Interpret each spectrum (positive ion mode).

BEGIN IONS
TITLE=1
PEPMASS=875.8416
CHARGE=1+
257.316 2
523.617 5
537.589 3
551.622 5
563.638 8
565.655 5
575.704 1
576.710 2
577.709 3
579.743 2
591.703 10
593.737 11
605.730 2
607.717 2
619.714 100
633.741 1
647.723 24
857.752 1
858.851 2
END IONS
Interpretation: Likely formula C57H110O5 ([M+H]+, ion C57H111O5+). This scan alone may not settle the call. Estimated probability 0.87. tR 73.6 min.
Peaks: 619.714 C44H91+

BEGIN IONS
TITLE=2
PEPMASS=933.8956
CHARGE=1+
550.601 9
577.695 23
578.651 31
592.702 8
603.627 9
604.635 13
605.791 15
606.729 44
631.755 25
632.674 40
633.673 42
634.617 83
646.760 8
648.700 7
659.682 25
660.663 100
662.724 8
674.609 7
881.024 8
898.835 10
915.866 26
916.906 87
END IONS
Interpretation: Tentative composition C59H117N2O5+. This scan alone may not settle the call. tR 73.7 min.

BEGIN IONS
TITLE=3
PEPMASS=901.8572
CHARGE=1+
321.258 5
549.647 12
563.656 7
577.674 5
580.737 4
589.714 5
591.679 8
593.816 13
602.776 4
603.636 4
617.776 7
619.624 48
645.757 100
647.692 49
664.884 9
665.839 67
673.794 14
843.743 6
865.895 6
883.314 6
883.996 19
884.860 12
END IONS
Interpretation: Tentative composition C59H113O5+. This scan alone may not settle the call. tR 73.7 min.

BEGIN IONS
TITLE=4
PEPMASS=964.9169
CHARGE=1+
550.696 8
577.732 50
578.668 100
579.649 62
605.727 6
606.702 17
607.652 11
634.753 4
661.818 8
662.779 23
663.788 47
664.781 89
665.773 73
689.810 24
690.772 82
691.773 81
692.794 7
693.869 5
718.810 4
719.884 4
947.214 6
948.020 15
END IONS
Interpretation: Tentative composition C61H120NO6+. What was isolated is the M+2 isotope of that ion. tR 73.8 min.

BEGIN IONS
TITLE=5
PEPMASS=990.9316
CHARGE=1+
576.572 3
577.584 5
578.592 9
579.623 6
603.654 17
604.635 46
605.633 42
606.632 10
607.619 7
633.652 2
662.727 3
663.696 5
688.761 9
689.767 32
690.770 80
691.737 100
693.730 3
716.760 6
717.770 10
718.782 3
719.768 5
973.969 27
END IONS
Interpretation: Tentative composition C63H122NO6+. What was isolated is the M+2 isotope of that ion. tR 73.8 min.

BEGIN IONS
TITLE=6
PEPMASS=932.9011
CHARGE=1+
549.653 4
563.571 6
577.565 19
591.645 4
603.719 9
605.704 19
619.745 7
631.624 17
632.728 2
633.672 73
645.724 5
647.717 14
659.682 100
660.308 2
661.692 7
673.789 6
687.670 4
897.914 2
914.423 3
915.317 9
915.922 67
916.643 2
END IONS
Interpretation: Tentative composition C60H118NO5+. tR 73.8 min.

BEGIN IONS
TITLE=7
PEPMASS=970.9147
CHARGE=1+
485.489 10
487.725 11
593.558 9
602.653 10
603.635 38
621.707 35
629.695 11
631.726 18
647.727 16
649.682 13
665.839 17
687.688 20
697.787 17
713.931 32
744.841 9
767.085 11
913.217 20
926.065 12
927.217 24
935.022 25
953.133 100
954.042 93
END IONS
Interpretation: Tentative composition C63H120NO5+. This scan alone may not settle the call. tR 73.9 min.

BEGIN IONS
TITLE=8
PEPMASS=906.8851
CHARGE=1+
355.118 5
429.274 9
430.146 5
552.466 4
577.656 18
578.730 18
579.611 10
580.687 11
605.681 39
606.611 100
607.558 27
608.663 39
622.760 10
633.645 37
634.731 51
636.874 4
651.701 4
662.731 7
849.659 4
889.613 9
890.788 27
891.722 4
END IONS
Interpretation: Tentative composition C58H116NO5+. This scan alone may not settle the call. tR 73.9 min.

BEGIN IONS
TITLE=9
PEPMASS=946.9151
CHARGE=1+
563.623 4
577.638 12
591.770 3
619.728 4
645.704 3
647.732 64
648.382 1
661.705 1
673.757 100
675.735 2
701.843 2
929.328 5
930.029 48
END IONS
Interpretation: Tentative composition C61H120NO5+. Estimated probability 0.73. tR 74.0 min.
Peaks: 673.757 C48H97+

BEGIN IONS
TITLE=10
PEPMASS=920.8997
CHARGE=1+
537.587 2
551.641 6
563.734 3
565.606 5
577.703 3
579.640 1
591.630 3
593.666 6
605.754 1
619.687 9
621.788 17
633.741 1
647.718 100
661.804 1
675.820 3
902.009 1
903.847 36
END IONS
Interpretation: Tentative composition C59H118NO5+. This scan alone may not settle the call. tR 74.1 min.

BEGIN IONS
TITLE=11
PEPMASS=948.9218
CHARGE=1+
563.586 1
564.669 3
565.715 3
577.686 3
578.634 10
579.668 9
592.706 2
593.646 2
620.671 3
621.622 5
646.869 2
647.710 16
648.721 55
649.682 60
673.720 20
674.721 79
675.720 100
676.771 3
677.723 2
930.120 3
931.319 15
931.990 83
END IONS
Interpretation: Tentative composition C61H120NO5+. What was isolated is the M+2 isotope of that ion. tR 74.1 min.

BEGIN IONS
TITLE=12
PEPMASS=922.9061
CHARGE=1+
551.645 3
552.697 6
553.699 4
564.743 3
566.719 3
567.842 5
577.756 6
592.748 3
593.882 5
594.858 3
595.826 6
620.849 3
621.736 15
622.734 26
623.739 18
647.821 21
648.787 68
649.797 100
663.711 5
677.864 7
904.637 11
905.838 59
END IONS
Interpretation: Tentative composition C59H118NO5+. What was isolated is the M+2 isotope of that ion. tR 74.1 min.

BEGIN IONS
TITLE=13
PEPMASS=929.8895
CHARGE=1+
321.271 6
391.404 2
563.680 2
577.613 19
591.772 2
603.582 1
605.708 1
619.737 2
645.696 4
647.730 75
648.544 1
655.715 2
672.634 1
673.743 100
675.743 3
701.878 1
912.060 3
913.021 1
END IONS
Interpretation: Tentative composition C61H117O5+. This scan alone may not settle the call. tR 74.1 min.

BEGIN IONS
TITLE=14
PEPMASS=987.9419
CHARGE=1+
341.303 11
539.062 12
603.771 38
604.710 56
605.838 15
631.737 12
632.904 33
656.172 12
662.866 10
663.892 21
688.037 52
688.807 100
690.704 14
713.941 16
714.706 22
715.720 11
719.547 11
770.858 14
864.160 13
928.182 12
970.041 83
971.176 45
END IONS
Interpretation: Tentative composition C63H123N2O5+. This ion alone may not settle the call. tR 74.1 min.

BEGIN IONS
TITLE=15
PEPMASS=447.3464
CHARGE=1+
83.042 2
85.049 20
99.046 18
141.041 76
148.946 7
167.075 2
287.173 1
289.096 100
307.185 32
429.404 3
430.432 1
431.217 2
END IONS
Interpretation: Tentative composition C28H47O4+. This scan alone may not settle the call. Some main peaks are unassigned, so the spectrum may be mixed. tR 74.2 min.

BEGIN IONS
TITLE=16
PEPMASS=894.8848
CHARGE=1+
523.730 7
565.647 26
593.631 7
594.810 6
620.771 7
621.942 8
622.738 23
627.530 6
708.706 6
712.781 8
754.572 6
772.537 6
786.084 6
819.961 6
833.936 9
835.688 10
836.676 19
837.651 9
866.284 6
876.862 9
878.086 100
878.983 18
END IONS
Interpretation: Tentative composition C57H116NO5+. This scan alone may not settle the call. Some main peaks are unassigned, so the spectrum may be mixed. tR 74.3 min.

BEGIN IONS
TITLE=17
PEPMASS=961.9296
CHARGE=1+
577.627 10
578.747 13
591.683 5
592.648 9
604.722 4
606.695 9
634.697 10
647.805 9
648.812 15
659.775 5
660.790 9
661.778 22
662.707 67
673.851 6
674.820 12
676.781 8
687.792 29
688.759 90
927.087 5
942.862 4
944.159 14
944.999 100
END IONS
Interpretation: Tentative composition C62H122NO5+. What was isolated is the M+1 isotope of that ion. tR 74.3 min.

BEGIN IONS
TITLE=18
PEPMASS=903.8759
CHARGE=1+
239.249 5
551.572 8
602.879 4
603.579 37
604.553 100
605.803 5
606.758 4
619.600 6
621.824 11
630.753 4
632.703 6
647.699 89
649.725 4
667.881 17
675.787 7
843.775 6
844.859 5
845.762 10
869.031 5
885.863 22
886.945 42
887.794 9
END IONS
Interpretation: Tentative composition C59H115O5+. This scan alone may not settle the call. Some main peaks are unassigned, so the spectrum may be mixed. tR 74.3 min.

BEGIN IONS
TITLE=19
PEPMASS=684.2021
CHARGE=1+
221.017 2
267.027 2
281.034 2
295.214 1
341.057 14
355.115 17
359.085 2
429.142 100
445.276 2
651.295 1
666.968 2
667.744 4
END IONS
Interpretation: Likely siloxane background ion. This scan alone may not settle the call. Estimated probability 0.93. tR 74.3 min.

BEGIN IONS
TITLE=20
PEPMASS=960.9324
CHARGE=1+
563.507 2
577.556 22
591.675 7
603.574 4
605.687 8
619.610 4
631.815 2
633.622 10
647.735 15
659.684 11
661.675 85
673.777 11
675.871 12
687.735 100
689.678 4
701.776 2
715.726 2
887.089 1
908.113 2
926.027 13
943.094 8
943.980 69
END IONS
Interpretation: Tentative composition C62H122NO5+. tR 74.4 min.

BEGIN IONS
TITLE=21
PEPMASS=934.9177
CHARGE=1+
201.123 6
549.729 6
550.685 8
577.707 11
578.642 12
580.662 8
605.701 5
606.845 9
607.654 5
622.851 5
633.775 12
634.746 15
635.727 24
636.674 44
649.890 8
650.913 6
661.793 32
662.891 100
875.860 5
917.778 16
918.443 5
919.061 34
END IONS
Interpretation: Tentative composition C60H120NO5+. This scan alone may not settle the call. tR 74.4 min.

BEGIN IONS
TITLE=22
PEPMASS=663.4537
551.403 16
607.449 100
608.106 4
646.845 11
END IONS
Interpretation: Ion formula C42H64O4P+; adduct and structure open. This scan alone may not settle the call. Some main peaks are unassigned, so the spectrum may be mixed. tR 74.5 min.

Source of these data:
Organism or sample type: Homo sapiens
Acquired on: LTQ Orbitrap Velos
Preparation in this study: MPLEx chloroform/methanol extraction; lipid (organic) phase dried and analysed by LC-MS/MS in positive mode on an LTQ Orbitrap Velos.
Time: 18 hours
Treatment: MERS-CoV delta16 mutant infection
Method: lipidomics, positive mode
Material: Calu-3 2B4 cells
Study: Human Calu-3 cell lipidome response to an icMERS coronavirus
